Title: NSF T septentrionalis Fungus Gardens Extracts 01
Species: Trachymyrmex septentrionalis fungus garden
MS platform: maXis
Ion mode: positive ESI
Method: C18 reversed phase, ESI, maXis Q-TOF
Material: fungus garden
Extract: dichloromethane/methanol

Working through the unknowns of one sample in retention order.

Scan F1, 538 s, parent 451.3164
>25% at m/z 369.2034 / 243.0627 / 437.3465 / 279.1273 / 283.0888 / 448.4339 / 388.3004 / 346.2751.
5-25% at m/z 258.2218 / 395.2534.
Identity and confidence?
Precursor loses C4H8 to 395.2534.

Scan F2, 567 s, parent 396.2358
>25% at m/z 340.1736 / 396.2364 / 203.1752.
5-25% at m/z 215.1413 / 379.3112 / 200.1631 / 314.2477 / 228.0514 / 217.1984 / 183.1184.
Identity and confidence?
Precursor loses C4H8 to 340.1736.

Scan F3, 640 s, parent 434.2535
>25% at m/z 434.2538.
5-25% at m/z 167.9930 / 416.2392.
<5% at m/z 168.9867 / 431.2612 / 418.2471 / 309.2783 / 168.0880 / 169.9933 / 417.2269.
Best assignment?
Tentative composition C24H36NO6+. This scan alone may not settle the call.

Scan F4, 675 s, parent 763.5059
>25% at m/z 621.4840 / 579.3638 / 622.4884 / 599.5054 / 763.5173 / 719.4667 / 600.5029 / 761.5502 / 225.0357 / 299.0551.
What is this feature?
Tentative composition C41H74NNaO8P+. The selected precursor is its M+1 isotope peak.

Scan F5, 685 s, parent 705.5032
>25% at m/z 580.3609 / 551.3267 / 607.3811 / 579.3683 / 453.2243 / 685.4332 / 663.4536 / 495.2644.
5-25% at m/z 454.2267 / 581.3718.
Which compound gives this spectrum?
Tentative composition C45H70O4P+. This scan alone may not settle the call.

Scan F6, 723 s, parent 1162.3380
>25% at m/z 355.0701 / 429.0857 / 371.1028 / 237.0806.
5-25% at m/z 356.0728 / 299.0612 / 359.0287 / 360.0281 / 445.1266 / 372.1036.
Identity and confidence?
Likely siloxane background ion. This scan alone may not settle the call. Estimated probability 0.93.
